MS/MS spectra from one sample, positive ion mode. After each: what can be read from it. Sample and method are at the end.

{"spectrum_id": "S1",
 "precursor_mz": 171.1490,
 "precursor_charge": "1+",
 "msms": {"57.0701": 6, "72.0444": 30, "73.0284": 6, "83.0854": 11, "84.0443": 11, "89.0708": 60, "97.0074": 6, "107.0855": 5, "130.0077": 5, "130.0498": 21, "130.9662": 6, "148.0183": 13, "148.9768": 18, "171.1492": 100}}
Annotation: Fragment formulas: 89.0708 C3H9N2O+, 83.0854 C6H11+, 72.0444 C3H6NO+. C9H19N2O+; most likely C9H18N2O as [M+H]+. No structure assigned. tR 5.1 min.
Chance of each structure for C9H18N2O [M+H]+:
3-Cyclohexyl-1,1-dimethylurea, CN(C)C(=O)NC1CCCCC1, p=14%
none of these, p=86%

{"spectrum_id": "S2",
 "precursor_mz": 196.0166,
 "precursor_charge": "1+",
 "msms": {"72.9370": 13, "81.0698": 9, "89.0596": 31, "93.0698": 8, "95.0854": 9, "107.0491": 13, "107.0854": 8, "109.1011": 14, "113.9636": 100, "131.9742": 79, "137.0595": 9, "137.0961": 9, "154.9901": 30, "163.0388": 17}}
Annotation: Likely iron adduct ion: FeC6H10N3O+. tR 5.1 min.

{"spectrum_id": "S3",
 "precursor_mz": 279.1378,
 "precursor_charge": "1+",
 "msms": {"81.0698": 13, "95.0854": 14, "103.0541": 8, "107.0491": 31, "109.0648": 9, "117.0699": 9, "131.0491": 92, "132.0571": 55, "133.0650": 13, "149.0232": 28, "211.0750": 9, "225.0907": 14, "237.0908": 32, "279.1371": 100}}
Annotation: Main product ions: 237.0908 C16H13O2+, 225.0907 C15H13O2+, 131.0491 C9H7O+, 107.0491 C7H7O+, 95.0854 C7H11+, 81.0698 C6H9+. Ion formula probably C19H19O2+. tR 5.1 min.

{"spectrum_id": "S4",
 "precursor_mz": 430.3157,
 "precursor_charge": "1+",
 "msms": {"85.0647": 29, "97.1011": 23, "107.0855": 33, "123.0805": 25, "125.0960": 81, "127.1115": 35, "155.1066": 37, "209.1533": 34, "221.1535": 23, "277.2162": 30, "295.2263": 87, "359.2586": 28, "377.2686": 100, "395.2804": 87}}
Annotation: Assigned ions: 377.2686 C23H37O4+, 295.2263 C18H31O3+, 209.1533 C13H21O2+, 155.1066 C9H15O2+, 127.1115 C8H15O+, 125.0960 C8H13O+. C23H44NO6+; most likely C23H40O6 as [M+NH4]+. No structure assigned. tR 5.1 min.

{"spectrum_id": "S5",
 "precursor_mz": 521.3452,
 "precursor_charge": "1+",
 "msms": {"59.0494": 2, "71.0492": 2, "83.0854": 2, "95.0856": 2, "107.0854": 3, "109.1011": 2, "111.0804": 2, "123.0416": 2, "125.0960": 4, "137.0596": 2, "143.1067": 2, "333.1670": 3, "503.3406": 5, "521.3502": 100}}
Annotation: Low-mass fragments fit 143.1067 C8H15O2+, 125.0960 C8H13O+, 107.0854 C8H11+, 83.0854 C6H11+, 59.0494 C3H7O+. tR 5.1 min.

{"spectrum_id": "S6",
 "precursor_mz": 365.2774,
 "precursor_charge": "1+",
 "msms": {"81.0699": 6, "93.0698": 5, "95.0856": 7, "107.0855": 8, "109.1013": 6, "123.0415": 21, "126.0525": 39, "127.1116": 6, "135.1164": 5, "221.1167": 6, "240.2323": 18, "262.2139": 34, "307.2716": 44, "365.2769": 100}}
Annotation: Fragment formulas: 307.2716 C17H36N2NaO+, 262.2139 C15H29NNaO+, 126.0525 C4H9NNaO2+. Likely Lauramidopropyl betaine, CCCCCCCCCCCC(=O)NCCC[N+](C)(C)CC(=O)[O-] or a close isomer (C19H38N2O3, [M+Na]+). tR 5.1 min.
Chance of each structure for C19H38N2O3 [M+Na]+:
Lauramidopropyl betaine, CCCCCCCCCCCC(=O)NCCC[N+](C)(C)CC(=O)[O-], p=82%
none of these, p=18%

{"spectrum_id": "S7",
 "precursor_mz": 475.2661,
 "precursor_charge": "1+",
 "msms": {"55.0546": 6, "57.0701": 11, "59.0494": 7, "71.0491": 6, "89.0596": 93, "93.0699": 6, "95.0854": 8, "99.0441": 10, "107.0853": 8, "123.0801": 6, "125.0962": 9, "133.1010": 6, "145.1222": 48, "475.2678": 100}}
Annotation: C20H44O10P+; most likely C20H43O10P as [M+H]+. No structure assigned. A better scan would help confirm this. tR 5.2 min.

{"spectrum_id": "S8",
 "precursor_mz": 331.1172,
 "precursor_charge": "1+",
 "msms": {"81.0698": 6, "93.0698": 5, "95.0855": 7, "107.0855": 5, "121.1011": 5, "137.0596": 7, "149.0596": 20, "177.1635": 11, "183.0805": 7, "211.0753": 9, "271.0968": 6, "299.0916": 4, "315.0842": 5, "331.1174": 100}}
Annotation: C18H19O6+; most likely C18H18O6 as [M+H]+. No structure assigned. A better scan would help confirm this. tR 5.2 min.

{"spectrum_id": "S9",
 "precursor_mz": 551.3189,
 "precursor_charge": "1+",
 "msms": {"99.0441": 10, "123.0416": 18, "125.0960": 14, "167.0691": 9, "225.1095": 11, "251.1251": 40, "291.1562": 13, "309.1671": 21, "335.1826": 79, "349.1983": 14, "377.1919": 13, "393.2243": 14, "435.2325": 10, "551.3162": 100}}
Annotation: Fragments: 335.1826 C17H28NaO5+, 309.1671 C15H26NaO5+, 251.1251 C12H20NaO4+, 123.0416 C5H8NaO2+. Ion formula probably C28H48NaO9+. tR 5.2 min.

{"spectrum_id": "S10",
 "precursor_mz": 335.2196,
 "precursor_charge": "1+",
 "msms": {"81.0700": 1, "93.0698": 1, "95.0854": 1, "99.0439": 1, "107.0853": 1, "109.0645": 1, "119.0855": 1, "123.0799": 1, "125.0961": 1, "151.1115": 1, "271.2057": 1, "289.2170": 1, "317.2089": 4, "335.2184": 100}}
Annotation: Assigned ions: 317.2089 C18H30NaO3+, 95.0854 C7H11+. Ion formula probably C18H32NaO4+. tR 5.2 min.

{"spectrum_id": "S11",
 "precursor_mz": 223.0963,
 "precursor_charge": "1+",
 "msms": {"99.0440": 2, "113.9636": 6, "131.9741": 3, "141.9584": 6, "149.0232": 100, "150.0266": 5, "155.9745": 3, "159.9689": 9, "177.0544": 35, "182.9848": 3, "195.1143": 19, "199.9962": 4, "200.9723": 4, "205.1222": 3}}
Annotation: [M+H]+ of C12H14O4; best candidate, uncertain: Diethyl phthalate, CCOC(=O)c1ccccc1C(=O)OCC. A better scan would help confirm this. tR 5.2 min.
Chance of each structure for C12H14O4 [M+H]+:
Diethyl phthalate, CCOC(=O)c1ccccc1C(=O)OCC, p=61%
3,3-diethoxy-2-benzofuran-1-one, CCOC1(OCC)OC(=O)c2ccccc21, p=3%
2,2-diethoxy-1-benzofuran-3-one, CCOC1(OCC)Oc2ccccc2C1=O, p=3%
none of these, p=33%

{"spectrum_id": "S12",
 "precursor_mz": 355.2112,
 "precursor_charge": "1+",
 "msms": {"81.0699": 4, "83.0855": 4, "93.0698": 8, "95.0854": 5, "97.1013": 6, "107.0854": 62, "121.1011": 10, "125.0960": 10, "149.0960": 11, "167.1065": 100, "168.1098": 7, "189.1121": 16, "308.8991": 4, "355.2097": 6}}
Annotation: Assigned ions: 189.1121 C9H17O4+, 167.1065 C10H15O2+, 149.0960 C10H13O+, 107.0854 C8H11+. C19H31O6+; most likely C19H30O6 as [M+H]+. No structure assigned. tR 5.2 min.

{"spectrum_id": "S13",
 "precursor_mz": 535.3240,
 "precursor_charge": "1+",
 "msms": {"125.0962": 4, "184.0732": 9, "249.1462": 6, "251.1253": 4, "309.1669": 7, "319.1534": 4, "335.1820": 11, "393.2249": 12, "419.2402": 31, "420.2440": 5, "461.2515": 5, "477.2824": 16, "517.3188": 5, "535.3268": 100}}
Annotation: Low-mass fragments fit 125.0962 C8H13O+. tR 5.2 min.

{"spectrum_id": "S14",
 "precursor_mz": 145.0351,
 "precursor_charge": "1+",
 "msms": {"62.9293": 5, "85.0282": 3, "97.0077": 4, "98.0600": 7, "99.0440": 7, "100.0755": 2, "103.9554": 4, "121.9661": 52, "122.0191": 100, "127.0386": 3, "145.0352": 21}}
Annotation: Low-mass fragments fit 99.0440 C5H7O2+. tR 5.2 min.

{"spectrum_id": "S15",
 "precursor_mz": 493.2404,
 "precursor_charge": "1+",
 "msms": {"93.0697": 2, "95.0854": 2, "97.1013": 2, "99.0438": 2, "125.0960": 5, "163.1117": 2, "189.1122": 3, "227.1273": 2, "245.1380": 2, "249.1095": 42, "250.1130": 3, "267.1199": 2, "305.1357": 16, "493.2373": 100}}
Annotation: Tentative formulas, best first: C24H38NaO9+, score 0.31. Low-mass fragments fit 163.1117 C11H15O+, 125.0960 C8H13O+, 99.0438 C5H7O2+. tR 5.2 min.

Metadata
Source given for the study: built environment
Acquired on: Q Exactive
Preparation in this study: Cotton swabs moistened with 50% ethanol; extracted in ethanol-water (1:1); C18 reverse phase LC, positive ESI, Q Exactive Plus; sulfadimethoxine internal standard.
Extract: 50% ethanol
Setting: office building
Material: cloth surface swab
Surface location: floor_addIfOfficeOrLab
Method: C18 positive ESI Q Exactive Plus
Study: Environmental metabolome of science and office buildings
Keywords: built environment
MassIVE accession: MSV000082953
